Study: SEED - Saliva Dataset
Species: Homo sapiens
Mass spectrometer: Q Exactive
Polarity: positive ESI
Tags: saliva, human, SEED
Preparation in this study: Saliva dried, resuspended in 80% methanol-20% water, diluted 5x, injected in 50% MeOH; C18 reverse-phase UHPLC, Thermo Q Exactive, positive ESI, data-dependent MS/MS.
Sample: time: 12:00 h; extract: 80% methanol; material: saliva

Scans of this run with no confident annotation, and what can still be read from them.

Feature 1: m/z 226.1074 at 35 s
55.0548 : 28 "C4H7+ loss of C7H9NO4"
70.0654 : 47 "C4H8N+ loss of C7H8O4"
83.0493 : 11 "C5H7O+ loss of C6H9NO3"
84.0446 : 9 "C4H6NO+ loss of C7H10O3"
101.0597 : 49 "C5H9O2+ loss of C6H7NO2"
116.0706 : 11 "C5H10NO2+ loss of C6H6O2"
126.0550 : 92 "C6H8NO2+ loss of C5H8O2"
189.1024 : 5
191.1179 : 9
207.1127 : 46
208.0970 : 5 "C11H14NO3+ loss of H2O"
208.1157 : 14
209.1286 : 13
226.1072 : 100 "C11H16NO4+ (precursor)"
What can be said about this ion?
C11H16NO4+; most likely C11H15NO4 as [M+H]+. No structure assigned.
Ranked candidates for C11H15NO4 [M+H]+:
  0.09 5-(3-hydroxy-2-methyl-4-oxo-1-pyridinyl)pentanoic acid, Cc1c(O)c(=O)ccn1CCCCC(=O)O
  0.05 Cc1cc(O)cc(=O)n1CCCCC(=O)O (in silico)
  0.86 none of these

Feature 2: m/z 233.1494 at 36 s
56.0500 : 11 "C3H6N+ loss of C7H15NO4"
58.0656 : 4
70.0655 : 3
74.0603 : 100 "C3H8NO+ loss of C7H13NO3"
84.0446 : 3
84.9599 : 4
85.0285 : 16 "C4H5O2+ loss of C6H16N2O2"
86.0965 : 14 "C5H12N+ loss of C5H9NO4"
101.0709 : 3
110.0712 : 5
132.1019 : 22 "C6H14NO2+ loss of C4H7NO2"
187.1442 : 13 "C9H19N2O2+ loss of CH2O2"
215.1392 : 4
233.1502 : 9 "C10H21N2O4+ (precursor)"
Which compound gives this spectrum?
C10H21N2O4+; most likely C10H20N2O4 as [M+H]+. No structure assigned.
Ranked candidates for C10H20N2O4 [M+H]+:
  0.30 Threonylleucine, CC(C)CC(NC(=O)C(N)C(C)O)C(=O)O
  0.10 Thr-Ile, CCC(C)C(NC(=O)C(N)C(C)O)C(=O)O
  0.60 none of these

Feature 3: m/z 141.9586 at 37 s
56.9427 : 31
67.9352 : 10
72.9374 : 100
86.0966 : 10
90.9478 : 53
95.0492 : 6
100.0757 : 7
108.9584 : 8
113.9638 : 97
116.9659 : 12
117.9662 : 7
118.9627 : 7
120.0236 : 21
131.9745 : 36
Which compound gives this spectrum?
Reads as inorganic or metal-containing ion.

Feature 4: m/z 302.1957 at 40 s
62.0604 : 6 "C2H8NO+"
70.0654 : 9 "C4H8N+"
81.0700 : 3
84.0445 : 3
84.0808 : 7 "C5H10N+"
102.0914 : 100 "C5H12NO+"
110.0714 : 13
123.1168 : 31 "C9H15+ loss of C6H13NO5"
302.1957 : 52 "C15H28NO5+ (precursor)"
What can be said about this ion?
[M+H]+ of C15H27NO5; best candidate, uncertain: CC1(C)CC(OC(=O)CCC(=O)O)CC(C)(C)N1CCO.
Ranked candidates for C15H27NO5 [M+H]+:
  0.63 CC1(C)CC(OC(=O)CCC(=O)O)CC(C)(C)N1CCO
  0.05 CC1(C)CC(O)CC(C)(C)N1CCOC(=O)CCC(=O)O
  0.04 CCON1C(C)(C)CC(OC(=O)CCC(=O)O)CC1(C)C
  0.03 CC(O)N1C(C)(C)CC(OC(=O)CCC(=O)O)CC1(C)C
  0.25 none of these

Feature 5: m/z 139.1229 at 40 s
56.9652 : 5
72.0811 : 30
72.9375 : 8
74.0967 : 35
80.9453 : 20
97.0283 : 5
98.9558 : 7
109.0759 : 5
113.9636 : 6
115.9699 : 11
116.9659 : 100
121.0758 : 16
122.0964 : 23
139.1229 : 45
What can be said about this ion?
Composition C8H15N2+; not identified further.

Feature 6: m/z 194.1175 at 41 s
58.0656 : 18 "C3H8N+ loss of C8H8O2"
70.0654 : 5 "C4H8N+ loss of C7H8O2"
95.0604 : 2
98.0600 : 1
107.0490 : 2
133.0758 : 4
135.0441 : 58 "C8H7O2+ loss of C3H9N"
138.0658 : 2
149.0598 : 2
170.9143 : 2
176.1069 : 2
177.1025 : 4
188.9239 : 8
194.1174 : 100 "C11H16NO2+ (precursor)"
Best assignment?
[M]+ of C11H16NO2; best candidate, uncertain: (4-carboxyphenyl)methyl-trimethylazanium, C[N+](C)(C)Cc1ccc(C(=O)O)cc1.
Ranked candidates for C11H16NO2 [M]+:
  0.55 (4-carboxyphenyl)methyl-trimethylazanium, C[N+](C)(C)Cc1ccc(C(=O)O)cc1
  0.06 (3-carboxyphenyl)methyl-trimethylazanium, C[N+](C)(C)Cc1cccc(C(=O)O)c1
  0.39 none of these

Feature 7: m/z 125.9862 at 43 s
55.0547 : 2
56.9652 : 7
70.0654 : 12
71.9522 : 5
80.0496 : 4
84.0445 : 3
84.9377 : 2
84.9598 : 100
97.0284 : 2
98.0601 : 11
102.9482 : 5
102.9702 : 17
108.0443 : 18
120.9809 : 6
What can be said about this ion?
Probably not a sample metabolite as such: calcium adduct ion, CaC3H4NO2+.

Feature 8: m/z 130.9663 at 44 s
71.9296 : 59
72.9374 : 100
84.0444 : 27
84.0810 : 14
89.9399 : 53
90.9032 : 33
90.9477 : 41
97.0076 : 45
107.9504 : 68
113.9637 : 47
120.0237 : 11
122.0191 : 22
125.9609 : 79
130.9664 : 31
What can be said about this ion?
Probably not a sample metabolite as such: iron adduct ion, FeC2H5NO2+.

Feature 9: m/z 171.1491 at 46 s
55.0548 : 3
56.9655 : 2
72.0447 : 54 "C3H6NO+ loss of C6H13N"
72.0811 : 4 "C4H10N+ loss of C5H9NO"
83.0858 : 17 "C6H11+ loss of C3H8N2O"
89.0710 : 81 "C3H9N2O+ loss of C6H10"
89.9400 : 4
130.9666 : 13
141.9715 : 3
148.9771 : 36
167.1030 : 3
171.1492 : 100 "C9H19N2O+ (precursor)"
Which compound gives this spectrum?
C9H19N2O+; most likely C9H18N2O as [M+H]+. No structure assigned.
Ranked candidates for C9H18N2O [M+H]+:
  0.14 3-Cyclohexyl-1,1-dimethylurea, CN(C)C(=O)NC1CCCCC1
  0.86 none of these

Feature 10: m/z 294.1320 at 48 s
70.0655 : 30 "C4H8N+"
83.0605 : 53
84.0445 : 50 "C4H6NO+"
84.0810 : 9 "C5H10N+"
120.0807 : 100 "C8H10N+ loss of C7H10O5"
130.0653 : 10 "C9H8N+ loss of C6H12O5"
145.0730 : 15
166.0861 : 63 "C9H12NO2+ loss of C6H8O3"
174.0916 : 12 "C11H12NO+ loss of C4H8O4"
231.1125 : 33
248.1278 : 54 "C14H18NO3+ loss of CH2O2"
276.1340 : 53
277.1194 : 16
294.1346 : 15 "C15H20NO5+ (precursor)"
Identity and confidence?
Tentative composition C15H20NO5+. A better scan would help confirm this.

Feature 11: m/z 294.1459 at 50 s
70.0656 : 9 "C4H8N+"
83.0605 : 66 "C4H7N2+"
84.0445 : 52 "C4H6NO+"
101.0708 : 17 "C4H9N2O+ loss of C10H11NO3"
120.0809 : 100 "C8H10N+ loss of C6H10N2O4"
129.0658 : 5 "C5H9N2O2+ loss of C9H11NO2"
132.0809 : 5 "C9H10N+ loss of C5H10N2O4"
166.0862 : 77 "C9H12NO2+ loss of C5H8N2O2"
186.0910 : 7 "C12H12NO+ loss of C2H8N2O3"
230.1290 : 15 "C13H16N3O+ loss of CH2O2 + H2O"
231.1129 : 48 "C13H15N2O2+ loss of CH5NO2"
248.1286 : 18
276.1346 : 92 "C14H18N3O3+ loss of H2O"
277.1158 : 29
Annotation?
[M+H]+ of C14H19N3O4; a weak lead is Gln-Phe, NC(=O)CCC(N)C(=O)NC(Cc1ccccc1)C(=O)O or something close to it.
Ranked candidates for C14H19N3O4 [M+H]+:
  0.69 Gln-Phe, NC(=O)CCC(N)C(=O)NC(Cc1ccccc1)C(=O)O
  0.31 none of these

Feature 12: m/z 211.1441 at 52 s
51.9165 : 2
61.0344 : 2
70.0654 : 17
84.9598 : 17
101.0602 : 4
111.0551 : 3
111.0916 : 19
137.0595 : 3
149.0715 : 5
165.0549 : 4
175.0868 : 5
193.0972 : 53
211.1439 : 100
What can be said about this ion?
Tentative composition C11H19N2O2+.

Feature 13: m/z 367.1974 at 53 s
70.0654 : 97 "C4H8N+"
72.0494 : 2
110.0711 : 4
116.0705 : 6 "C5H10NO2+"
116.8845 : 2
127.0866 : 100 "C6H11N2O+"
136.0757 : 3
147.1124 : 3
155.0813 : 70 "C7H11N2O2+"
193.0972 : 3
213.1237 : 54 "C10H17N2O3+ loss of C7H10N2O2"
252.1337 : 20 "C12H18N3O3+ loss of C5H9NO2"
310.9556 : 2
367.1963 : 4 "C17H27N4O5+ (precursor)"
Annotation?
[M+H]+ of C17H26N4O5; a weak lead is NCC(=O)N1CCCC1C(=O)N1CCCC1C(=O)N1CCCC1C(=O)O or something close to it.
Ranked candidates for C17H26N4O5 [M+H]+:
  0.65 NCC(=O)N1CCCC1C(=O)N1CCCC1C(=O)N1CCCC1C(=O)O
  0.35 none of these

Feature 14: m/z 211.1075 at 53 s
70.0653 : 18 "C4H8N+ loss of C6H7NO3"
84.9598 : 22
101.0599 : 3 "C5H9O2+ loss of C5H6N2O"
111.0553 : 11 "C5H7N2O+ loss of C5H8O2"
111.0916 : 23 "C6H11N2+ loss of C4H4O3"
149.0706 : 7 "C8H9N2O+ loss of C2H6O2"
165.0545 : 5 "C9H9O3+ loss of CH6N2"
175.0872 : 3 "C10H11N2O+ loss of 2 H2O"
192.1011 : 5
193.0496 : 4
193.0972 : 39 "C10H13N2O2+ loss of H2O"
193.1504 : 4
200.9185 : 6
211.1086 : 100 "C10H15N2O3+ (precursor)"
Identity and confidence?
C10H15N2O3+; most likely C10H14N2O3 as [M+H]+. No structure assigned.

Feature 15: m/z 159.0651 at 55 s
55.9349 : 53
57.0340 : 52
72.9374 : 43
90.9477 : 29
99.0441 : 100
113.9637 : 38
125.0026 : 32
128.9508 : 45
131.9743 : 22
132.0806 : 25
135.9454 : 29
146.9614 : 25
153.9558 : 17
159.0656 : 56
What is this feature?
Tentative composition C7H11O4+. A better scan would help confirm this. Some main peaks are unassigned, so the spectrum may be mixed.

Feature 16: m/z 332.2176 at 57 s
70.0655 : 6 "C4H8N+"
86.0965 : 100 "C5H12N+"
199.1805 : 50 "C11H23N2O+ loss of C4H7NO4"
200.1838 : 3
219.1339 : 4
227.1758 : 12 "C12H23N2O2+ loss of C3H7NO3"
Identity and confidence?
C15H30N3O5+; most likely C15H29N3O5 as [M+H]+. No structure assigned. Class: Polypeptides.
Ranked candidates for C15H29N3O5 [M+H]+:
  0.09 Ile-Ile-Ser, CCC(C)C(N)C(=O)NC(C(=O)NC(CO)C(=O)O)C(C)CC
  0.08 Ile-Leu-Ser, CCC(C)C(N)C(=O)NC(CC(C)C)C(=O)NC(CO)C(=O)O
  0.07 Leu-Ile-Ser, CCC(C)C(NC(=O)C(N)CC(C)C)C(=O)NC(CO)C(=O)O
  0.05 Leu-Leu-Ser, CC(C)CC(N)C(=O)NC(CC(C)C)C(=O)NC(CO)C(=O)O
  0.71 none of these

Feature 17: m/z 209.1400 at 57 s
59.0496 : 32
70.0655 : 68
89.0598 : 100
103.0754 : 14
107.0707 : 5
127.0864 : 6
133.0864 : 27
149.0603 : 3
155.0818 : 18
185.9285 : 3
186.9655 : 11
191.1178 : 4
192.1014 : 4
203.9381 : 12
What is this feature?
Small ions: 133.0864 C6H13O3+, 127.0864 C6H11N2O+, 103.0754 C5H11O2+, 89.0598 C4H9O2+, 70.0655 C4H8N+, 59.0496 C3H7O+.

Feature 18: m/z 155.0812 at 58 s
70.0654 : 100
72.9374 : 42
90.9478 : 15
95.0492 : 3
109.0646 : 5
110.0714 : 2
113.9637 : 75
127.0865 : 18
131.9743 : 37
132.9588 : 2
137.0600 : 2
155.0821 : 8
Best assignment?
[M+H]+ of C7H10N2O2; probably Cyclo-prolylglycine, O=C1NCC(=O)N2CCCC12 or a near isomer. Some main peaks are unassigned, so the spectrum may be mixed.

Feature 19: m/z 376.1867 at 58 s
70.0654 : 100 "C4H8N+"
71.0686 : 4
81.0090 : 4 "C3HN2O+"
84.0445 : 6 "C4H6NO+"
84.0810 : 4 "C5H10N+"
110.0713 : 5 "C5H8N3+"
116.0705 : 9 "C5H10NO2+"
127.0867 : 5 "C6H11N2O+"
136.0759 : 31 "C8H10NO+"
175.0600 : 4 "C7H11O5+"
213.1232 : 46 "C10H17N2O3+ loss of C9H9NO2"
214.1242 : 4
233.1284 : 26 "C13H17N2O2+ loss of C6H9NO3"
261.1233 : 23 "C14H17N2O3+ loss of C5H9NO2"
Best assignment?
[M+H]+ of C19H25N3O5; probably Tyr-Pro-Pro, NC(Cc1ccc(O)cc1)C(=O)N1CCCC1C(=O)N1CCCC1C(=O)O or a near isomer. Class: Polypeptides.
Ranked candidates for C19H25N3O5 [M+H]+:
  0.74 Tyr-Pro-Pro, NC(Cc1ccc(O)cc1)C(=O)N1CCCC1C(=O)N1CCCC1C(=O)O
  0.26 none of these

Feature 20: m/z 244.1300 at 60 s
70.0654 : 100 "C4H8N+ loss of C6H10N2O4"
71.0689 : 4
98.0598 : 3
102.0912 : 3
130.0500 : 5 "C5H8NO3+ loss of C5H10N2O"
147.0767 : 16 "C5H11N2O3+ loss of C5H7NO"
152.0885 : 3
193.1384 : 3
202.1074 : 4 "C9H16NO4+ loss of CH2N2"
244.1303 : 6 "C10H18N3O4+ (precursor)"
Identity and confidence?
[M+H]+ of C10H17N3O4; probably Pro-Gln, NC(=O)CCC(NC(=O)C1CCCN1)C(=O)O or a near isomer.
Ranked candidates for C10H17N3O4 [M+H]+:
  0.81 Pro-Gln, NC(=O)CCC(NC(=O)C1CCCN1)C(=O)O
  0.19 none of these

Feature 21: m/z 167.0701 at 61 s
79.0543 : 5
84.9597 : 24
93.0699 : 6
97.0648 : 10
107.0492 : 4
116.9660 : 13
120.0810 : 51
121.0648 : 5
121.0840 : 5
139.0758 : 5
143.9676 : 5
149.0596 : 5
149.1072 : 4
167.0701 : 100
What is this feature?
Mass differences fit CH2O2 to 121.0648, C2H2O3 to 93.0699. Small ions: 139.0758 C8H11O2+, 121.0648 C8H9O+, 107.0492 C7H7O+, 97.0648 C6H9O+, 93.0699 C7H9+, 79.0543 C6H7+.

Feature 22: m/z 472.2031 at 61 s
70.0292 : 2
70.0654 : 12 "C4H8N+"
84.0445 : 3
86.0965 : 100 "C5H12N+"
87.0553 : 22 "C3H7N2O+"
133.0608 : 94 "C4H9N2O3+"
137.1720 : 2
181.0602 : 4 "C8H9N2O3+"
229.1187 : 5 "C10H17N2O4+"
246.1443 : 8 "C10H20N3O4+"
337.0120 : 2
340.1536 : 3
446.9078 : 2
What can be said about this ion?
Tentative composition C19H30N5O9+.
Ranked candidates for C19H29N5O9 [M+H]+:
  0.15 CC(C)CC(NC(=O)C(CC(=O)O)NC(=O)C1CCC(=O)N1)C(=O)NC(CC(N)=O)C(=O)O (in silico)
  0.85 none of these

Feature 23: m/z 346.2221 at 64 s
62.0605 : 5 "C2H8NO+"
70.0655 : 57 "C4H8N+"
102.0913 : 100 "C5H12NO+"
123.1168 : 21 "C9H15+"
128.1068 : 9 "C7H14NO+"
220.7952 : 5
346.2211 : 56 "C17H32NO6+ (precursor)"
What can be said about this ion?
Tentative composition C17H32NO6+. A better scan would help confirm this.

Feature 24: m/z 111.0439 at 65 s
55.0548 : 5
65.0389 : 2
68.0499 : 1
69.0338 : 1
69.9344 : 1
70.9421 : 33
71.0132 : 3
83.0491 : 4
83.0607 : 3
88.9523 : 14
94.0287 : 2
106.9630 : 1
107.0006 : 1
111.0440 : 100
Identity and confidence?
C6H7O2+; most likely C6H6O2 as [M+H]+. No structure assigned.

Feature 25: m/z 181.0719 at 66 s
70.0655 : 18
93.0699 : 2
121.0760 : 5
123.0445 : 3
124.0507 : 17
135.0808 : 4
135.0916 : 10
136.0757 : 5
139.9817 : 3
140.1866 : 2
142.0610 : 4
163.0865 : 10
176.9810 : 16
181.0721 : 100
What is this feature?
[M+H]+ of C7H8N4O2; best candidate, uncertain: Theophylline, Cn1c(=O)c2[nH]cnc2n(C)c1=O.

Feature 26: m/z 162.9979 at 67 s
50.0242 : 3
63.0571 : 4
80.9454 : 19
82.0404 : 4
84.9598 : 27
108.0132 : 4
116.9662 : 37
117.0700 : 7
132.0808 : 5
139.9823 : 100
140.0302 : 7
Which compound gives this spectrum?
Reads as inorganic or metal-containing ion.

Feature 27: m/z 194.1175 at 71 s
58.0656 : 18 "C3H8N+ loss of C8H8O2"
70.0654 : 5 "C4H8N+ loss of C7H8O2"
84.9598 : 1
107.0493 : 3 "C7H7O+ loss of C4H9NO"
135.0440 : 59 "C8H7O2+ loss of C3H9N"
136.0476 : 2
188.9241 : 2
194.1174 : 100 "C11H16NO2+ (precursor)"
Best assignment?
[M]+ of C11H16NO2; best candidate, uncertain: (4-carboxyphenyl)methyl-trimethylazanium, C[N+](C)(C)Cc1ccc(C(=O)O)cc1.
Ranked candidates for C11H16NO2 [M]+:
  0.57 (4-carboxyphenyl)methyl-trimethylazanium, C[N+](C)(C)Cc1ccc(C(=O)O)cc1
  0.06 (3-carboxyphenyl)methyl-trimethylazanium, C[N+](C)(C)Cc1cccc(C(=O)O)c1
  0.37 none of these

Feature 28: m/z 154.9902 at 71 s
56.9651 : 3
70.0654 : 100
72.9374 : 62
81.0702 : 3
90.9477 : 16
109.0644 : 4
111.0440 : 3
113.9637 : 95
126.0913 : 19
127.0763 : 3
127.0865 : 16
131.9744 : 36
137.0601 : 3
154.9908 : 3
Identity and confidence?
Probably not a sample metabolite as such: iron adduct ion, FeC4H7N2O+.

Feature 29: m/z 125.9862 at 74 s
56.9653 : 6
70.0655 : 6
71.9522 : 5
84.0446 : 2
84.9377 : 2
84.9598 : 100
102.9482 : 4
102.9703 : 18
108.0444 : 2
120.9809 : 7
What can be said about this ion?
Probably not a sample metabolite as such: calcium adduct ion, CaC3H4NO2+.
